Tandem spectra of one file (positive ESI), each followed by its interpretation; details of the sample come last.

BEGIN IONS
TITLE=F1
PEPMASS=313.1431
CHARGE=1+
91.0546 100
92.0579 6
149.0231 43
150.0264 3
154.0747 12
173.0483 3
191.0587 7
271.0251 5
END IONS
By mass alone: 91.0546 C7H7+. Eluted at 2094 s.

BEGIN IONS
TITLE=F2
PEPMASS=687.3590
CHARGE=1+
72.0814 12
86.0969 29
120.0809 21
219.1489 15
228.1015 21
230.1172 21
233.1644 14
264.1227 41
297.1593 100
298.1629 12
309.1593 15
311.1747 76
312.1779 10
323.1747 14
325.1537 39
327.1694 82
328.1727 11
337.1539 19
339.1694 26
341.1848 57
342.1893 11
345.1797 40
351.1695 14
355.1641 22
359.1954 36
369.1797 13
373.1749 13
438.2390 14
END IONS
By mass alone: 120.0809 C8H10N+. Eluted at 2095 s.

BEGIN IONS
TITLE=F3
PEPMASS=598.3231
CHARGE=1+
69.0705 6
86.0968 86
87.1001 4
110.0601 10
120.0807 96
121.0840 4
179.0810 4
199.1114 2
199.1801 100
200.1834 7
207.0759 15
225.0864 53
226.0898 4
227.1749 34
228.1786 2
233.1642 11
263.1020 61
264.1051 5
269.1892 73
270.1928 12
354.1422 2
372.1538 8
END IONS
By mass alone: 120.0807 C8H10N+, 110.0601 C6H8NO+. Eluted at 2098 s.

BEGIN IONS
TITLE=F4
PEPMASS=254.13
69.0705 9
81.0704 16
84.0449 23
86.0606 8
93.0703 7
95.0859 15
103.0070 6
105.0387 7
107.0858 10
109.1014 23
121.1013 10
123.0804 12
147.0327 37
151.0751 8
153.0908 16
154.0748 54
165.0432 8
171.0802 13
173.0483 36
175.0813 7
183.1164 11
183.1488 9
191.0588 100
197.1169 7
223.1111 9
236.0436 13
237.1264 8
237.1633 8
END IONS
By mass alone: 123.0804 C8H11O+, 121.1013 C9H13+, 109.1014 C8H13+, 107.0858 C8H11+, 95.0859 C7H11+. Eluted at 2100 s.

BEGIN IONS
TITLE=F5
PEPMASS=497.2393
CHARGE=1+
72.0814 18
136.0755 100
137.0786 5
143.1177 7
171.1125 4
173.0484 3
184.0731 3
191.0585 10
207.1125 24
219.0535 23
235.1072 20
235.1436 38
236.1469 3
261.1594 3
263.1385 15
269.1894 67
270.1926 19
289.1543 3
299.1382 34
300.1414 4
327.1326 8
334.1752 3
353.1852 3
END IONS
By mass alone: 143.1177 C7H15N2O+, 136.0755 C8H10NO+. Eluted at 2100 s.

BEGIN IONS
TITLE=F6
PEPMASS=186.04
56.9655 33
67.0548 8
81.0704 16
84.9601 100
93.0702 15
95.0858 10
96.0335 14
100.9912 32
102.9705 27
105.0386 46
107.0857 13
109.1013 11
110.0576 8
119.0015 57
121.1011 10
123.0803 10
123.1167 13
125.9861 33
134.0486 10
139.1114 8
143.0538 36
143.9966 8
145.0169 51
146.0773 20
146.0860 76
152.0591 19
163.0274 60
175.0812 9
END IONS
No annotation. Eluted at 2102 s.

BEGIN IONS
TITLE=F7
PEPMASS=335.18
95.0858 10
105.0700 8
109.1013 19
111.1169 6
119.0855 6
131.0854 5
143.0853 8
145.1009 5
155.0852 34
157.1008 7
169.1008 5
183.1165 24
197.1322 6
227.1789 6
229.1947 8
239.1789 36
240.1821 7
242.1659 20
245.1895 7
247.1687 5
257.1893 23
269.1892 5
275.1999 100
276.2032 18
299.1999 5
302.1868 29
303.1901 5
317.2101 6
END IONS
Probably not a sample metabolite as such: calcium adduct ion, CaC14H32N2O2Cl+. Eluted at 2102 s.

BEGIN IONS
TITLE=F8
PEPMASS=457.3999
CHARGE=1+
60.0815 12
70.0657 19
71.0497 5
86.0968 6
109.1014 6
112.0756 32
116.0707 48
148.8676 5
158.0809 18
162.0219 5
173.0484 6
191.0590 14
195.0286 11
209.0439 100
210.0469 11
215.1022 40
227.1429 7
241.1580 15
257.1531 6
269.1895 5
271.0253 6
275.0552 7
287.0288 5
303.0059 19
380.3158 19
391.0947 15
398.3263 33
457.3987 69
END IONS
By mass alone: 158.0809 C7H12NO3+, 116.0707 C5H10NO2+, 112.0756 C6H10NO+, 109.1014 C8H13+, 86.0968 C5H12N+. Eluted at 2103 s.

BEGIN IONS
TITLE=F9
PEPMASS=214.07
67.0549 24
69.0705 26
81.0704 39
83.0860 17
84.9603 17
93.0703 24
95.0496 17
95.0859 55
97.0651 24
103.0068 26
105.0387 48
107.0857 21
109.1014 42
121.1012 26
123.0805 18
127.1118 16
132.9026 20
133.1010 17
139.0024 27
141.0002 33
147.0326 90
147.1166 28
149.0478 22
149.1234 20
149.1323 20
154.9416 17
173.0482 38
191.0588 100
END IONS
By mass alone: 97.0651 C6H9O+. Eluted at 2104 s.

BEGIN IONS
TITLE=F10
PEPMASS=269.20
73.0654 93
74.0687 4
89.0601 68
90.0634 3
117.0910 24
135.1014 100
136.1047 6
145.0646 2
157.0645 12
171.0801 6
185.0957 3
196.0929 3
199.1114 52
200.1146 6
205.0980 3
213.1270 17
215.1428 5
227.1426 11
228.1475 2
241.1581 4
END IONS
Possibly a dimer of the ion at 135.1014. Eluted at 2105 s.

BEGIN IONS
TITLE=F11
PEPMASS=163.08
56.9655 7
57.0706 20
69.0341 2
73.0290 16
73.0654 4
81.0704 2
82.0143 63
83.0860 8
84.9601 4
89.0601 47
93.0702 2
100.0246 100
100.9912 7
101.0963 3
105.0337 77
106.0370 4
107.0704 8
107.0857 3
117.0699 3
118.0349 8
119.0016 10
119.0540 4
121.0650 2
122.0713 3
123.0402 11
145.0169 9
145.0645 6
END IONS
By mass alone: 89.0601 C4H9O2+. Eluted at 2105 s.

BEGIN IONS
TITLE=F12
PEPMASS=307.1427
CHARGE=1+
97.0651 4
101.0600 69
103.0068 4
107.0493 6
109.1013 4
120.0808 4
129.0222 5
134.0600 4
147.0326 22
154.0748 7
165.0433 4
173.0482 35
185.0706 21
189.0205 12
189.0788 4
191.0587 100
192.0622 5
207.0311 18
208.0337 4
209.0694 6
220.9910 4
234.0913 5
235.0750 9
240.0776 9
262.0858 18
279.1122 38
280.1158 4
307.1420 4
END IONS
By mass alone: 107.0493 C7H7O+, 101.0600 C5H9O2+. Eluted at 2108 s.

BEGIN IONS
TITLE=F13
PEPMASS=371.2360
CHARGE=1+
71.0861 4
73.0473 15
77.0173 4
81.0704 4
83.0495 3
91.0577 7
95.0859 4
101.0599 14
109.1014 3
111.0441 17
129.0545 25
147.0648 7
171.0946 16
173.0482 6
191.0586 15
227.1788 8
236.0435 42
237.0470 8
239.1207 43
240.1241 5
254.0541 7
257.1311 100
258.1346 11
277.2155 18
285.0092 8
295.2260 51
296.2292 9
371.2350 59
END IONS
By mass alone: 147.0648 C6H11O4+, 129.0545 C6H9O3+, 111.0441 C6H7O2+, 101.0599 C5H9O2+. Eluted at 2109 s.

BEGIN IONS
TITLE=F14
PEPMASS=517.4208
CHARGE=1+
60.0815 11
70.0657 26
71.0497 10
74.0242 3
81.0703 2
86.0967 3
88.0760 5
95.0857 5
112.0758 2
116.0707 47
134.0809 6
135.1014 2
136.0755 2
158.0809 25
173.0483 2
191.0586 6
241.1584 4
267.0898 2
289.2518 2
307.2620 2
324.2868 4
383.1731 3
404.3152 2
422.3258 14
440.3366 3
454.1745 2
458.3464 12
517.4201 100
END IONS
By mass alone: 158.0809 C7H12NO3+, 134.0809 C5H12NO3+, 116.0707 C5H10NO2+, 95.0857 C7H11+, 88.0760 C4H10NO+, 86.0967 C5H12N+. Eluted at 2110 s.

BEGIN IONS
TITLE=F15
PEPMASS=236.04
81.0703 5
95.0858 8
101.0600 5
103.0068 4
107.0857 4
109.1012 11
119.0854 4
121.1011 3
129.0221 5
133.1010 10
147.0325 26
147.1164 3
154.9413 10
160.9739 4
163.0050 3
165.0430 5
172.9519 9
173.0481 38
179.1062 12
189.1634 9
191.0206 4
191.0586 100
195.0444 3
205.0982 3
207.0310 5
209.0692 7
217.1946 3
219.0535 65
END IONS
Unknown. Eluted at 2114 s.

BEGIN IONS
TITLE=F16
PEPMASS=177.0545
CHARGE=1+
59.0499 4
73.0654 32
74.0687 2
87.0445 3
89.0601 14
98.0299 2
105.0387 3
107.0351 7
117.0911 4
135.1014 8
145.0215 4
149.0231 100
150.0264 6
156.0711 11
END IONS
Not annotated. Eluted at 2118 s.

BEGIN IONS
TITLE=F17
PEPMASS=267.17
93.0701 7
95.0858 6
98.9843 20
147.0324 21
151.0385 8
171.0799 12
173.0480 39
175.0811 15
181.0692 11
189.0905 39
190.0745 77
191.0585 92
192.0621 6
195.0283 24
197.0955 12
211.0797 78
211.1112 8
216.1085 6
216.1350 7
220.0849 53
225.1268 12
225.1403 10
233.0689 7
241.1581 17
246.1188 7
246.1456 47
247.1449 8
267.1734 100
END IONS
By mass alone: 151.0385 C8H7O3+, 95.0858 C7H11+, 93.0701 C7H9+. Eluted at 2118 s.

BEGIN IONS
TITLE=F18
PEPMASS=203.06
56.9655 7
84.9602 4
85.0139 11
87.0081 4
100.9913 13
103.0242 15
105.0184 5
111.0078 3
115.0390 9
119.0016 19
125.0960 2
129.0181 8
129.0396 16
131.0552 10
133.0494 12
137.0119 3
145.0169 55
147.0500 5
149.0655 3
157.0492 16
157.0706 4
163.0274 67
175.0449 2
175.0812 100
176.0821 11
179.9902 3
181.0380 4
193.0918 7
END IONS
No confident match or formula. Eluted at 2119 s.

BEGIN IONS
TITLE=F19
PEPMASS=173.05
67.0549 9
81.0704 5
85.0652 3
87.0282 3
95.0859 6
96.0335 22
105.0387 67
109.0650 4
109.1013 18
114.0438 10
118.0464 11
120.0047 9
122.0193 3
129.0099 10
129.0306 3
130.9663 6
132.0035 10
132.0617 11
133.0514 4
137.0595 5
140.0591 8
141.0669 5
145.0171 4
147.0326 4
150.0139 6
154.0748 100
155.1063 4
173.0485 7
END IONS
By mass alone: 95.0859 C7H11+. Eluted at 2120 s.

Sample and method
Organism: Aspergillus wentii
Instrument: Q Exactive
Study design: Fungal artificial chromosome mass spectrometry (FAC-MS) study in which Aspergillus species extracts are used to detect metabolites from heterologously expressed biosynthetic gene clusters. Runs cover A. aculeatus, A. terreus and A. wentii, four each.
Data set: FAC-MS A terreus
